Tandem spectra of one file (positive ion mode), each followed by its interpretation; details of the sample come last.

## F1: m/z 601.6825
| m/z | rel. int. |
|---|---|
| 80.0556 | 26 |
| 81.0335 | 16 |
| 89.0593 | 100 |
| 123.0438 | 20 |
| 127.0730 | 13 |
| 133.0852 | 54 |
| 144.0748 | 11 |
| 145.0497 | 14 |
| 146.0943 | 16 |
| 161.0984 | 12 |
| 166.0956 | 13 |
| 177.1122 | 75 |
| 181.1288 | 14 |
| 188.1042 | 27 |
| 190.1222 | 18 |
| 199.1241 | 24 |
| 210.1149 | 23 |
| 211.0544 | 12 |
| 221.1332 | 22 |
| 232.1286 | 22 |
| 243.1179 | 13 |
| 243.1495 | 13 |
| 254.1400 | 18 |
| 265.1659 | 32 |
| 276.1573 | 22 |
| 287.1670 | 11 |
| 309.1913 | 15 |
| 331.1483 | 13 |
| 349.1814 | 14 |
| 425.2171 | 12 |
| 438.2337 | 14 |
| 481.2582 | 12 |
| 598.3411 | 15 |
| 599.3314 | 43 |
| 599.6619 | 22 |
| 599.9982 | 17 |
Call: Small ions: 123.0438 C7H7O2+, 89.0593 C4H9O2+, 81.0335 C5H5O+. Often a marker: 89.0593 (polyethylene glycol unit); isomers are possible. No formula scored well. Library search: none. It comes off at 229 s.

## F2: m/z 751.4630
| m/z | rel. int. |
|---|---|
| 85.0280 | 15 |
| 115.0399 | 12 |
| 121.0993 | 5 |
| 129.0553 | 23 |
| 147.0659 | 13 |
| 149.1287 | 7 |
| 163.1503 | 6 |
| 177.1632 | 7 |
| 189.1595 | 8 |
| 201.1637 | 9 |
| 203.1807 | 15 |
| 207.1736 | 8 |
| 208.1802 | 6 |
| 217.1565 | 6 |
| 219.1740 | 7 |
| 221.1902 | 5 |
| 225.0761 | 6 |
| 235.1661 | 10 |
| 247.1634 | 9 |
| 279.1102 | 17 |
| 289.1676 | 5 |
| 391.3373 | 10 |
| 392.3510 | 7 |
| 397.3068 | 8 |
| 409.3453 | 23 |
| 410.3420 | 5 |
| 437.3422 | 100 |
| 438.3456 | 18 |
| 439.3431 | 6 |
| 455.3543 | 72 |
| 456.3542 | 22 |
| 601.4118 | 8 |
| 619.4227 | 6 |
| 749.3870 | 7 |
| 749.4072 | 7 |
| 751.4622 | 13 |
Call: The ion is C41H67O12+. A better scan would help confirm this. It comes off at 295 s.

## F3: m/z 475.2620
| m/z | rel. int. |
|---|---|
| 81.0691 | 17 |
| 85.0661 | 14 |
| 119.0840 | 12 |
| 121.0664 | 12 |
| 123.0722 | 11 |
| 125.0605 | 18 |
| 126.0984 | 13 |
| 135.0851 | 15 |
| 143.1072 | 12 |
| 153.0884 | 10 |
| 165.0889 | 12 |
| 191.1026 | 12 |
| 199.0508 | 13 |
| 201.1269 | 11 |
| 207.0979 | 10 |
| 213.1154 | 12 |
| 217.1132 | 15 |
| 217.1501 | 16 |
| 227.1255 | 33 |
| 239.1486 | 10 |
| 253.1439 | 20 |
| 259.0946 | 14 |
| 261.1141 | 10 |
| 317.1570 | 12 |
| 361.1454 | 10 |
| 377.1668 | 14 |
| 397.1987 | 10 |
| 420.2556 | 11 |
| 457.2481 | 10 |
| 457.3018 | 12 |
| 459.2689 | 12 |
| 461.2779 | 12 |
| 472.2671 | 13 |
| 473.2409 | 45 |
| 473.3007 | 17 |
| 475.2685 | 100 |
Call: Small ions: 81.0691 C6H9+. No formula scored well. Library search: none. It comes off at 245 s.

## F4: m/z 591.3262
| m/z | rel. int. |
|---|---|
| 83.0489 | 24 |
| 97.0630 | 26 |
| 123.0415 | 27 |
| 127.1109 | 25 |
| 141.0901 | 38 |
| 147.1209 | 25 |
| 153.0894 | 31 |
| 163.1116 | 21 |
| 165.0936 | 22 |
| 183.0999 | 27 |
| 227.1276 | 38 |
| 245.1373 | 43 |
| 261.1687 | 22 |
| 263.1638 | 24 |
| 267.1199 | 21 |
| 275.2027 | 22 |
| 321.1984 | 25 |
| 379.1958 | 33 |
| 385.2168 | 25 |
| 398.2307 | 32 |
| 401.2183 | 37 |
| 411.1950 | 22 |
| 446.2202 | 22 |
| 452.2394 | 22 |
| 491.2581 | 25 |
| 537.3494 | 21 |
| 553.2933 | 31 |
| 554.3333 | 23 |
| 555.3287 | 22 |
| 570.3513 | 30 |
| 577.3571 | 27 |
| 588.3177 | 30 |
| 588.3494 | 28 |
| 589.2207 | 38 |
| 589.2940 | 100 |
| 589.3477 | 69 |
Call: Small ions: 163.1116 C11H15O+, 83.0489 C5H7O+. No formula scored well. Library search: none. It comes off at 263 s.

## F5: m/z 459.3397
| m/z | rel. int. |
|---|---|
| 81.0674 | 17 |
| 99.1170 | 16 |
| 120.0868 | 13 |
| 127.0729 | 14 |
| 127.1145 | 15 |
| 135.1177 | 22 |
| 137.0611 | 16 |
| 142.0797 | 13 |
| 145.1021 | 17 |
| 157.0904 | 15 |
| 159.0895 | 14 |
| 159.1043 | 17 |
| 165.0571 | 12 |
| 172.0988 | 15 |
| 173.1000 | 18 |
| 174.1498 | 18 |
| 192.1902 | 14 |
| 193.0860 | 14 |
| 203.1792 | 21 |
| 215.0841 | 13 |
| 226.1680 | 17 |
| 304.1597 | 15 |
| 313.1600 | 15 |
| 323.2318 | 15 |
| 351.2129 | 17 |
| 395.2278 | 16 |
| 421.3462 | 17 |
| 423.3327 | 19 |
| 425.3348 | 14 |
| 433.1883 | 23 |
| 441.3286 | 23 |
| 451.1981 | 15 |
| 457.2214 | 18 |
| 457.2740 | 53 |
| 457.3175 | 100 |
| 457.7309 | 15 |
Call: Precursor loses H2O to 441.3286. Small ions: 99.1170 C7H15+. No formula scored well. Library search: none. It comes off at 361 s.

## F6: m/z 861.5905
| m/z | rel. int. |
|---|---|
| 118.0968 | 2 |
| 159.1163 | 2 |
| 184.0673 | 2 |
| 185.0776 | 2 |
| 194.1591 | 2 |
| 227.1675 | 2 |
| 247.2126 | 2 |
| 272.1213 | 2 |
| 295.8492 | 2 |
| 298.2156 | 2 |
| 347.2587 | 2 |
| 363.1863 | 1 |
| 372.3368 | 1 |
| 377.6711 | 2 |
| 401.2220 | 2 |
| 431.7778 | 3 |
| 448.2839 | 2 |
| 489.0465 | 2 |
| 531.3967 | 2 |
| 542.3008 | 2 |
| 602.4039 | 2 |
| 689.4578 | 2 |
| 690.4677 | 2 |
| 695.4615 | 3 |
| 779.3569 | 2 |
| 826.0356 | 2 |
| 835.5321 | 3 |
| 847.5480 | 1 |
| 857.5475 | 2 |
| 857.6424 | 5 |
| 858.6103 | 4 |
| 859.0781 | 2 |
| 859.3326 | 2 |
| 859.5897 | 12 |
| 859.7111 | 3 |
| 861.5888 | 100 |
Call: Small ions: 159.1163 C12H15+, 118.0968 C4H12N3O+. No formula scored well. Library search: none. It comes off at 497 s.
